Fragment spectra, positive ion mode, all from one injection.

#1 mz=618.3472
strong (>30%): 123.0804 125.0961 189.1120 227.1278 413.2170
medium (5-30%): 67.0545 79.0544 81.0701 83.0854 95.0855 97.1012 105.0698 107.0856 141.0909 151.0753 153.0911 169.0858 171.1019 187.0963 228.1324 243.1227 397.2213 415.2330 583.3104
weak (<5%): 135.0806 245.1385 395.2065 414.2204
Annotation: Best ion formula, uncertain: C30H52NO12+. This ion alone may not settle the call. RT 5.4 min.
Peak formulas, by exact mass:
583.3104 C30H47O11+ loss of H2O + NH3
415.2330 C21H35O8+
413.2170 C21H33O8+
397.2213 C21H33O7+
395.2065 C21H31O7+
245.1385 C12H21O5+
243.1227 C12H19O5+
227.1278 C12H19O4+
189.1120 C9H17O4+
187.0963 C9H15O4+
171.1019 C9H15O3+
169.0858 C9H13O3+
153.0911 C9H13O2+
151.0753 C9H11O2+
141.0909 C8H13O2+
135.0806 C9H11O+
125.0961 C8H13O+
123.0804 C8H11O+
107.0856 C8H11+
105.0698 C8H9+
97.1012 C7H13+
95.0855 C7H11+
83.0854 C6H11+
81.0701 C6H9+
79.0544 C6H7+
67.0545 C5H7+

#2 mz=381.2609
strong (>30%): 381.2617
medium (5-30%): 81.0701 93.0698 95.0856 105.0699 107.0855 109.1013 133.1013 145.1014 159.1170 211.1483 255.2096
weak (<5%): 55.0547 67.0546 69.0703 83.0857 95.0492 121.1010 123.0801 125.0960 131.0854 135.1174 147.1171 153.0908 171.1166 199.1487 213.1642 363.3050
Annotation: By mass alone: 171.1166 C13H15+, 159.1170 C12H15+, 147.1171 C11H15+, 145.1014 C11H13+, 135.1174 C10H15+, 133.1013 C10H13+, 131.0854 C10H11+, 125.0960 C8H13O+, 123.0801 C8H11O+, 121.1010 C9H13+, 109.1013 C8H13+, 107.0855 C8H11+, 105.0699 C8H9+, 95.0856 C7H11+, 95.0492 C6H7O+, 93.0698 C7H9+, 83.0857 C6H11+, 81.0701 C6H9+, 69.0703 C5H9+, 67.0546 C5H7+, 55.0547 C4H7+. Tentative formulas, best first: C26H37S+ (score 0.36, explains 87%). RT 5.4 min.

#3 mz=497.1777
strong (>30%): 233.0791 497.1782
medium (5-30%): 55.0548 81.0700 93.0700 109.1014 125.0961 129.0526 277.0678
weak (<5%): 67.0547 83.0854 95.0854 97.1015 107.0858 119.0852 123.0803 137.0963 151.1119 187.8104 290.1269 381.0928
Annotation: By mass alone: 151.1119 C10H15O+, 137.0963 C9H13O+, 125.0961 C8H13O+, 123.0803 C8H11O+, 119.0852 C9H11+, 109.1014 C8H13+, 107.0858 C8H11+, 97.1015 C7H13+, 95.0854 C7H11+, 93.0700 C7H9+, 83.0854 C6H11+, 81.0700 C6H9+, 67.0547 C5H7+, 55.0548 C4H7+. Tentative formulas, best first: C25H30NaO9+ (score 0.25, explains 92%). RT 5.4 min.

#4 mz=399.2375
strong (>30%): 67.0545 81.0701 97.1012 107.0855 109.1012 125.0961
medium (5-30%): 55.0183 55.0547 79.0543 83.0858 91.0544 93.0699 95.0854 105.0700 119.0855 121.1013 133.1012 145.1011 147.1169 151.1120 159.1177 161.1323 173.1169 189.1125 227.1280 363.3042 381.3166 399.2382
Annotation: Likely formula C21H34O7 ([M+H]+, ion C21H35O7+). This scan alone may not settle the call. RT 5.5 min.
Peak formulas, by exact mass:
399.2382 C21H35O7+ (precursor)
227.1280 C12H19O4+
189.1125 C9H17O4+
173.1169 C9H17O3+
161.1323 C12H17+
159.1177 C12H15+
151.1120 C10H15O+
147.1169 C11H15+
145.1011 C11H13+
133.1012 C10H13+
125.0961 C8H13O+
121.1013 C9H13+
119.0855 C9H11+
109.1012 C8H13+
107.0855 C8H11+
105.0700 C8H9+
97.1012 C7H13+
95.0854 C7H11+
93.0699 C7H9+
91.0544 C7H7+
83.0858 C6H11+
81.0701 C6H9+
79.0543 C6H7+
67.0545 C5H7+
55.0547 C4H7+
55.0183 C3H3O+

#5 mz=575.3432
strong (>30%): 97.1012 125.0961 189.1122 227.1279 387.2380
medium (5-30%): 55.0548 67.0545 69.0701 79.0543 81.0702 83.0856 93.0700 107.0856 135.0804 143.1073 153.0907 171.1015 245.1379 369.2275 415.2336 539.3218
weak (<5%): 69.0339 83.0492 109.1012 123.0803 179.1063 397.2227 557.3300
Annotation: Best ion formula, uncertain: C29H51O11+. RT 5.5 min.
Peak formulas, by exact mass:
539.3218 C29H47O9+ loss of 2 H2O
415.2336 C21H35O8+
387.2380 C20H35O7+
369.2275 C20H33O6+
245.1379 C12H21O5+
227.1279 C12H19O4+
189.1122 C9H17O4+
171.1015 C9H15O3+
153.0907 C9H13O2+
143.1073 C8H15O2+
135.0804 C9H11O+
125.0961 C8H13O+
107.0856 C8H11+
97.1012 C7H13+
93.0700 C7H9+
83.0856 C6H11+
81.0702 C6H9+
79.0543 C6H7+
69.0701 C5H9+
67.0545 C5H7+
55.0548 C4H7+

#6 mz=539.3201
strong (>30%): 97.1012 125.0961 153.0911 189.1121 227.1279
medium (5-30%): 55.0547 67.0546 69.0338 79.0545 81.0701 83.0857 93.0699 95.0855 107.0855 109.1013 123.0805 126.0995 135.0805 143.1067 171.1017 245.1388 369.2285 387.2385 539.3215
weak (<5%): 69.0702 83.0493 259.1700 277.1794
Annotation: Best ion formula, uncertain: C29H47O9+. This ion alone may not settle the call. RT 5.5 min.
Peak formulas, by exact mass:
539.3215 C29H47O9+ (precursor)
387.2385 C20H35O7+
369.2285 C20H33O6+
245.1388 C12H21O5+
227.1279 C12H19O4+
189.1121 C9H17O4+
171.1017 C9H15O3+
153.0911 C9H13O2+
143.1067 C8H15O2+
135.0805 C9H11O+
125.0961 C8H13O+
123.0805 C8H11O+
109.1013 C8H13+
107.0855 C8H11+
97.1012 C7H13+
95.0855 C7H11+
93.0699 C7H9+
83.0857 C6H11+
81.0701 C6H9+
79.0545 C6H7+
69.0338 C4H5O+
67.0546 C5H7+
55.0547 C4H7+

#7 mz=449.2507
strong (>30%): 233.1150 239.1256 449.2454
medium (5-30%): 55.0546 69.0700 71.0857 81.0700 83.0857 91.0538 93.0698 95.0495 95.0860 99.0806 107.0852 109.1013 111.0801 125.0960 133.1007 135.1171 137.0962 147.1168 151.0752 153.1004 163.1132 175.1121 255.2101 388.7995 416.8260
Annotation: By mass alone: 147.1168 C11H15+, 137.0962 C9H13O+, 135.1171 C10H15+, 133.1007 C10H13+, 125.0960 C8H13O+, 111.0801 C7H11O+, 109.1013 C8H13+, 107.0852 C8H11+, 99.0806 C6H11O+, 95.0860 C7H11+, 95.0495 C6H7O+, 93.0698 C7H9+, 91.0538 C7H7+, 83.0857 C6H11+, 81.0700 C6H9+, 71.0857 C5H11+, 69.0700 C5H9+, 55.0546 C4H7+. Tentative formulas, best first: C23H38NaO7+ (score 0.28, explains 92%). RT 5.5 min.

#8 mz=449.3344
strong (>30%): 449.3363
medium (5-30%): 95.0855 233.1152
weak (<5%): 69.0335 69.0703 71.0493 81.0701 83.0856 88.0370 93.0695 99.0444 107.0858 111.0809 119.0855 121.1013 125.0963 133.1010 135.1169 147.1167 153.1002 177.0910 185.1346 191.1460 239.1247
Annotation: By mass alone: 147.1167 C11H15+, 135.1169 C10H15+, 133.1010 C10H13+, 125.0963 C8H13O+, 121.1013 C9H13+, 119.0855 C9H11+, 111.0809 C7H11O+, 107.0858 C8H11+, 99.0444 C5H7O2+, 95.0855 C7H11+, 93.0695 C7H9+, 83.0856 C6H11+, 81.0701 C6H9+, 71.0493 C4H7O+, 69.0703 C5H9+, 69.0335 C4H5O+. RT 5.5 min.

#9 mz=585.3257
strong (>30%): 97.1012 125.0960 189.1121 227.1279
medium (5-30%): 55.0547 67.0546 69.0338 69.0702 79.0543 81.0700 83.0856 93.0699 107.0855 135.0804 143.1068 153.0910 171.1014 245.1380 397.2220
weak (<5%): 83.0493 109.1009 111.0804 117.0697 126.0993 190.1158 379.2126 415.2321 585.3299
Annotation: Best ion formula, uncertain: C30H49O11+. RT 5.6 min.
Peak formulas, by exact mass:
585.3299 C30H49O11+ (precursor)
397.2220 C21H33O7+
379.2126 C21H31O6+
245.1380 C12H21O5+
227.1279 C12H19O4+
189.1121 C9H17O4+
171.1014 C9H15O3+
153.0910 C9H13O2+
143.1068 C8H15O2+
135.0804 C9H11O+
125.0960 C8H13O+
111.0804 C7H11O+
107.0855 C8H11+
97.1012 C7H13+
93.0699 C7H9+
83.0856 C6H11+
81.0700 C6H9+
79.0543 C6H7+
69.0702 C5H9+
69.0338 C4H5O+
67.0546 C5H7+
55.0547 C4H7+

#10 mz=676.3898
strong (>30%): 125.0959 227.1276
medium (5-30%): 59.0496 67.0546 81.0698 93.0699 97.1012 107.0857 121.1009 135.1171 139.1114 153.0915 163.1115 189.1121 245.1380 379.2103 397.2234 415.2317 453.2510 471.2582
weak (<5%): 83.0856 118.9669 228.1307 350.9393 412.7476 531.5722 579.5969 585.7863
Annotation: Likely formula C33H54O13 ([M+NH4]+, ion C33H58NO13+). This scan alone may not settle the call. RT 5.6 min.
Peak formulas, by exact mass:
471.2582 C24H39O9+
415.2317 C21H35O8+
397.2234 C21H33O7+
379.2103 C21H31O6+
245.1380 C12H21O5+
227.1276 C12H19O4+
189.1121 C9H17O4+
163.1115 C11H15O+
153.0915 C9H13O2+
139.1114 C9H15O+
135.1171 C10H15+
125.0959 C8H13O+
121.1009 C9H13+
107.0857 C8H11+
97.1012 C7H13+
93.0699 C7H9+
83.0856 C6H11+
81.0698 C6H9+
67.0546 C5H7+
59.0496 C3H7O+

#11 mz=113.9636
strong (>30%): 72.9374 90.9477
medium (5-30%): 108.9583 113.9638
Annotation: Probably not a sample metabolite as such: iron adduct ion, FeC2H4NO+. RT 5.6 min.

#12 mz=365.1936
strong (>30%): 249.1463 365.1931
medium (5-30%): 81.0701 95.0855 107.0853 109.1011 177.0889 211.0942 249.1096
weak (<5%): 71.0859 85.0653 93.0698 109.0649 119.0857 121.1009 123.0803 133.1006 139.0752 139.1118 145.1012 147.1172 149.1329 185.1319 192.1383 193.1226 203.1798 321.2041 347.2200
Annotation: Reads as metal adduct ion. RT 5.6 min.

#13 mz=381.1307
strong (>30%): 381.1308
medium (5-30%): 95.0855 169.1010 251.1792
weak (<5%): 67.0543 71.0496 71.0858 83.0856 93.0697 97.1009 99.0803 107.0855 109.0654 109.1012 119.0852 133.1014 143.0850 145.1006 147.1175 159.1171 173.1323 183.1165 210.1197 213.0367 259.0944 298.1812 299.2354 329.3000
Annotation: Best ion formula, uncertain: C20H22NaO6+. RT 5.6 min.
Peak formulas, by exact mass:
381.1308 C20H22NaO6+ (precursor)
259.0944 C13H16NaO4+
213.0367 C7H10NaO6+
183.1165 C14H15+
173.1323 C13H17+
169.1010 C13H13+
159.1171 C12H15+
147.1175 C11H15+
145.1006 C11H13+
143.0850 C11H11+
133.1014 C10H13+
119.0852 C9H11+
109.1012 C8H13+
109.0654 C7H9O+
107.0855 C8H11+
99.0803 C6H11O+
97.1009 C7H13+
95.0855 C7H11+
93.0697 C7H9+
83.0856 C6H11+
71.0858 C5H11+
71.0496 C4H7O+
67.0543 C5H7+

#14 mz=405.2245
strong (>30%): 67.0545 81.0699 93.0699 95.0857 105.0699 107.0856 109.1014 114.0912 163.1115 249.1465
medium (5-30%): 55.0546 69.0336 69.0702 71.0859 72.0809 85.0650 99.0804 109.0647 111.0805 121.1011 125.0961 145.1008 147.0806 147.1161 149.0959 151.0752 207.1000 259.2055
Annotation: Best ion formula, uncertain: C21H34NaO6+. RT 5.7 min.
Peak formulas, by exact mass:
259.2055 C18H27O+
249.1465 C13H22NaO3+
207.1000 C10H16NaO3+
163.1115 C11H15O+
151.0752 C9H11O2+
149.0959 C10H13O+
147.1161 C11H15+
147.0806 C10H11O+
145.1008 C11H13+
125.0961 C8H13O+
121.1011 C9H13+
111.0805 C7H11O+
109.1014 C8H13+
109.0647 C7H9O+
107.0856 C8H11+
105.0699 C8H9+
99.0804 C6H11O+
95.0857 C7H11+
93.0699 C7H9+
85.0650 C5H9O+
81.0699 C6H9+
71.0859 C5H11+
69.0702 C5H9+
69.0336 C4H5O+
67.0545 C5H7+
55.0546 C4H7+

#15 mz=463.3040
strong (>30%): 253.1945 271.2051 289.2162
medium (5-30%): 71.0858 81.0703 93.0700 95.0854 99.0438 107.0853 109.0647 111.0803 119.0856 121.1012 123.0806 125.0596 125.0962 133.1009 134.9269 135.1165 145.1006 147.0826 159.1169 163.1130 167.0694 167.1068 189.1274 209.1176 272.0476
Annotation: Likely formula C27H42O6 ([M+H]+, ion C27H43O6+). This scan alone may not settle the call. RT 5.7 min.
Peak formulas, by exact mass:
289.2162 C19H29O2+
271.2051 C19H27O+
253.1945 C19H25+
209.1176 C12H17O3+
189.1274 C13H17O+
167.1068 C10H15O2+
167.0694 C9H11O3+
159.1169 C12H15+
145.1006 C11H13+
135.1165 C10H15+
133.1009 C10H13+
125.0962 C8H13O+
125.0596 C7H9O2+
123.0806 C8H11O+
121.1012 C9H13+
119.0856 C9H11+
111.0803 C7H11O+
109.0647 C7H9O+
107.0853 C8H11+
99.0438 C5H7O2+
95.0854 C7H11+
93.0700 C7H9+
81.0703 C6H9+
71.0858 C5H11+

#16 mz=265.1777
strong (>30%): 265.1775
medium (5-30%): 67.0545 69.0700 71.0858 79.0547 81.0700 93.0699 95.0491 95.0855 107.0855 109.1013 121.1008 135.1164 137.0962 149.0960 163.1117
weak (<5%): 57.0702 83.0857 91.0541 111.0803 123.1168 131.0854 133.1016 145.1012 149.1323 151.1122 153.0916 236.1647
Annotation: By mass alone: 149.1323 C11H17+, 149.0960 C10H13O+, 135.1164 C10H15+, 131.0854 C10H11+, 123.1168 C9H15+, 121.1008 C9H13+, 111.0803 C7H11O+, 109.1013 C8H13+, 95.0855 C7H11+, 91.0541 C7H7+, 83.0857 C6H11+, 81.0700 C6H9+, 71.0858 C5H11+, 69.0700 C5H9+, 67.0545 C5H7+, 57.0702 C4H9+. RT 5.7 min.

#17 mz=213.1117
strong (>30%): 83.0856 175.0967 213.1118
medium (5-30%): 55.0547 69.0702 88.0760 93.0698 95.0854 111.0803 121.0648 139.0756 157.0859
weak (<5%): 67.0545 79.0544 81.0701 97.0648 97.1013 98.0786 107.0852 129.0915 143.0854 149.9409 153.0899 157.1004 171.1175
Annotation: Likely formula C11H16O4 ([M+H]+, ion C11H17O4+). RT 5.7 min.
Peak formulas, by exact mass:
213.1118 C11H17O4+ (precursor)
175.0967 C8H15O4+ loss of C3H2
157.0859 C8H13O3+ loss of C3H4O
139.0756 C8H11O2+ loss of C3H6O2
129.0915 C7H13O2+ loss of C4H4O2
121.0648 C8H9O+ loss of C3H8O3
111.0803 C7H11O+
107.0852 C8H11+
97.0648 C6H9O+
95.0854 C7H11+
93.0698 C7H9+
83.0856 C6H11+
81.0701 C6H9+
79.0544 C6H7+
69.0702 C5H9+
67.0545 C5H7+
55.0547 C4H7+
Candidates, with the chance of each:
8-oxo-8-prop-2-ynoxyoctanoic acid, C#CCOC(=O)CCCCCCC(=O)O as [M+H]+, p=0.29
8-(oxiran-2-ylmethoxy)-8-oxooctanoic acid, O=C(O)CCCCCCC(=O)OCC1CO1 as [M+H-H2O]+, p=0.07
something else, p=0.64

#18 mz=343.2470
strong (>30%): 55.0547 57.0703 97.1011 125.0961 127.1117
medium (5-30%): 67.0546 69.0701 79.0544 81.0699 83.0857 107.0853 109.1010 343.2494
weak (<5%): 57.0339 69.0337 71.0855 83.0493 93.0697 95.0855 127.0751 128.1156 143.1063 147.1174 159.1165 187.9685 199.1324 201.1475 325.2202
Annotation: Best ion formula, uncertain: C19H35O5+. RT 5.7 min.
Peak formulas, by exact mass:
343.2494 C19H35O5+ (precursor)
199.1324 C11H19O3+
127.1117 C8H15O+
125.0961 C8H13O+
109.1010 C8H13+
107.0853 C8H11+
97.1011 C7H13+
95.0855 C7H11+
83.0857 C6H11+
81.0699 C6H9+
79.0544 C6H7+
69.0701 C5H9+
67.0546 C5H7+
57.0703 C4H9+
55.0547 C4H7+

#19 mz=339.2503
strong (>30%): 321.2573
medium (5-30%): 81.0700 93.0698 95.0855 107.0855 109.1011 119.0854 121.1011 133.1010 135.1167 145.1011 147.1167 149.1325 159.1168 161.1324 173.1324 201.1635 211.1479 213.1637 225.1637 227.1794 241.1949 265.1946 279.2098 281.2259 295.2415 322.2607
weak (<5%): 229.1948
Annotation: Best ion formula, uncertain: C18H36NaO4+. The call may need more than this one scan. RT 5.7 min.

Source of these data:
Sample origin: Homo sapiens
MS platform: Q Exactive
Run details: material: stool; extract: ethanol-water (9:1); treatment: sleep restriction/sleep loss; method: C18 reverse phase, positive mode, Q Exactive; time: visit 1
Project: ONR Primary - Stool
Accession: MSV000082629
